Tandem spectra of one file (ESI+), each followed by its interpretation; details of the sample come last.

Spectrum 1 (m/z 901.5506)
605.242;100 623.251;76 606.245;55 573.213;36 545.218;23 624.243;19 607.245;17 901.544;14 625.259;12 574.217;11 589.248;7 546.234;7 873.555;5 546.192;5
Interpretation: [M+H]+ of C55H72N4O7; a weak lead is C=Cc1c(C)c2cc3nc(c4c5[nH]c(cc6nc(cc1[nH]2)C(C=O)=C6CC)c(C)c5C(=O)C4(O)C(=O)OC)C(CCC(=O)OCC=C(C)CCCC(C)CCCC(C)CCCC(C)C)C3C or something close to it. Class: Tetrapyrroles and derivatives. Observed at 708 s.
Possible structures for C55H72N4O7 [M+H]+ (probability): C=Cc1c(C)c2cc3nc(c4c5[nH]c(cc6nc(cc1[nH]2)C(C=O)=C6CC)c(C)c5C(=O)C4(O)C(=O)OC)C(CCC(=O)OCC=C(C)CCCC(C)CCCC(C)CCCC(C)C)C3C 0.51; none of these 0.49
Annotated peaks: 545.218: C33H29N4O4+; 546.192: C34H28NO6+; 573.213: C34H29N4O5+; 605.242: C37H35NO7+•; 606.245: C37H36NO7+; 623.251: C35H35N4O7+; 873.555: C54H73N4O6+ loss of CO; 901.544: C55H73N4O7+ (precursor)

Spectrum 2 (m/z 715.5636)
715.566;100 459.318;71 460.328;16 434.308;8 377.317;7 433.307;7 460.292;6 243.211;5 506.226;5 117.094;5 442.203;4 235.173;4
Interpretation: Ion formula probably C46H76NaO4+. Another ion of the same compound would help confirm this. Observed at 718 s.

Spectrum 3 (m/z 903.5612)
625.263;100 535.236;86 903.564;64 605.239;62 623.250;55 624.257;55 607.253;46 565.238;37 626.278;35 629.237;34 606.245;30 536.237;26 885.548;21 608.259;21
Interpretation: Ion formula probably C55H75N4O7+. Observed at 728 s.
Possible structures for C55H74N4O7 [M+H]+ (probability): C=Cc1c(C)c2cc3nc(c4c5nc(cc6[nH]c(cc1[nH]2)c(C)c6CC)C(C)=C5C(=O)OC4(O)C(=O)OC)C(CCC(=O)OCC=C(C)CCCC(C)CCCC(C)CCCC(C)C)C3C 0.07; CCC1=C(C)C2=NC1=CC1=C(C)C3=C(O)C(O)(C(=O)OC)C(=C4NC(=CC5=NC(=C2)C(C(C)=O)=C5C)C(C)C4CCC(=O)OCC=C(C)CCCC(C)CCCC(C)CCCC(C)C)C3=N1 0.05; none of these 0.88
Annotated peaks: 535.236: C32H31N4O4+; 605.239: C35H33N4O6+; 607.253: C35H35N4O6+; 623.250: C35H35N4O7+; 624.257: C35H36N4O7+•; 625.263: C35H37N4O7+; 885.548: C55H73N4O6+ loss of H2O; 903.564: C55H75N4O7+ (precursor)

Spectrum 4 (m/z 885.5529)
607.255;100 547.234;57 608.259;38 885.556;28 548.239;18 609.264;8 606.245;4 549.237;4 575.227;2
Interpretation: C55H73N4O6+; most likely C55H72N4O6 as [M+H]+. No structure assigned. Class: Tetrapyrroles and derivatives. Observed at 730 s.
Possible structures for C55H72N4O6 [M+H]+ (probability): C=CC1=C(C)C2=NC1=CC1=NC(=C(CC)C1=CO)C=c1[nH]c3c(c1C)C(=O)C(C(=O)OC)C=3C1=NC(=C2)C(C)C1CCC(=O)OCC=C(C)CCCC(C)CCCC(C)CCCC(C)C 0.30; C=CC1=C(C)C2=NC1=CC1=NC(=CC3=NC4=C(C5=NC(=C2)C(C)C5CCC(=O)OCC=C(C)CCCC(C)CCCC(C)CCCC(C)C)C(O)(C(=O)OC)C(=O)C4=C3C)C(CC)=C1C 0.07; C=CC1=C2C=C3N=C(C=c4[nH]c5c(c4C)C(=O)C(C(=O)OC)C=5C4=NC(=CC(=N2)C1=CO)C(C)C4CCC(=O)OCC=C(C)CCCC(C)CCCC(C)CCCC(C)C)C(CC)=C3C 0.04; none of these 0.59
Annotated peaks: 547.234: C33H31N4O4+; 607.255: C35H35N4O6+; 885.556: C55H73N4O6+ (precursor)

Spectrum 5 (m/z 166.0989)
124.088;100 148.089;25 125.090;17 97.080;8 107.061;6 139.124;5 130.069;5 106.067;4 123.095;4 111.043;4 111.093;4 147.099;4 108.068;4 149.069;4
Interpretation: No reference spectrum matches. No formula scored well. Precursor loses H2O to 148.089, C2H2O to 124.088. Fragments with one fitting formula: 107.061 C6H7N2+. Observed at 734 s.

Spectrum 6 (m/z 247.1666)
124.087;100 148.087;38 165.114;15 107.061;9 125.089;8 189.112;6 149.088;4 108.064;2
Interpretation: Ion formula probably C12H19N6+. Observed at 734 s.
Annotated peaks: 124.087: C6H10N3+; 148.087: C8H10N3+ loss of C4H9N3; 165.114: C8H13N4+ loss of C4H6N2

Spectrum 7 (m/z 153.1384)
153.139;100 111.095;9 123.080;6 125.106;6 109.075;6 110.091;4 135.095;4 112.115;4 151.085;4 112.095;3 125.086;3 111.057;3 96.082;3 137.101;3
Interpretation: Ion formula probably C9H17N2+. Observed at 735 s.

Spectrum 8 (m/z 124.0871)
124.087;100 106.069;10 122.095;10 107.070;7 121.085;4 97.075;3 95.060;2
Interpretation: The ion is C6H10N3+. A better scan would help confirm this. Observed at 736 s.

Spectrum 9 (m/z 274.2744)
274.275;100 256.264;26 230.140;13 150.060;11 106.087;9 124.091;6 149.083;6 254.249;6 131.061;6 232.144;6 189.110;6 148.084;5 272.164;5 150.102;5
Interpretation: Ion formula probably C16H36NO2+. Observed at 737 s.

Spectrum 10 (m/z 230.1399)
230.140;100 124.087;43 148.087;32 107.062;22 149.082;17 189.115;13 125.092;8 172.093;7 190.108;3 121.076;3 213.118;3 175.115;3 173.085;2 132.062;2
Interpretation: The ion is C12H16N5+. Class: Diazines. A better scan would help confirm this. Observed at 738 s.
Annotated peaks: 121.076: C7H9N2+; 124.087: C6H10N3+; 148.087: C8H10N3+ loss of C4H6N2; 149.082: C7H9N4+ loss of C5H7N; 190.108: C9H12N5+ loss of C3H4; 230.140: C12H16N5+ (precursor)

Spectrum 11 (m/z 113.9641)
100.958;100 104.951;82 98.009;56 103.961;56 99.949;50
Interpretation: Reads as inorganic or metal-containing ion. Observed at 747 s.

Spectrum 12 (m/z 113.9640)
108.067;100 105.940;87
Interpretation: Reads as inorganic or metal-containing ion. A better scan would help confirm this. Observed at 748 s.

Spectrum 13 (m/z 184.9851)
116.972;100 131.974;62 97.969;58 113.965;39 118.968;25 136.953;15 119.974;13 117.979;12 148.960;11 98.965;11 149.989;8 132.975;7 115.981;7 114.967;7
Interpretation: Reads as inorganic or metal-containing ion. Observed at 749 s.

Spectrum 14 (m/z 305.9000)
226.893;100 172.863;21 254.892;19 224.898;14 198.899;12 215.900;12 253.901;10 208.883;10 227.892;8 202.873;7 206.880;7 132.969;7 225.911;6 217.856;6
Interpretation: Reads as inorganic or metal-containing ion. Observed at 752 s.

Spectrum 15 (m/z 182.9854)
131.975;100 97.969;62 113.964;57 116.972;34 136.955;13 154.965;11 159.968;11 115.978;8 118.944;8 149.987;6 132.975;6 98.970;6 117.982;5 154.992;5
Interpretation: Reads as inorganic or metal-containing ion. Observed at 753 s.

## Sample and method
Source: Atta texana
Acquired on: maXis
Method: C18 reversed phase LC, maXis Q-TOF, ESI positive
Extract: dichloromethane-methanol (2:1)
Setting: fungus garden layer C
Material: fungus garden
Study: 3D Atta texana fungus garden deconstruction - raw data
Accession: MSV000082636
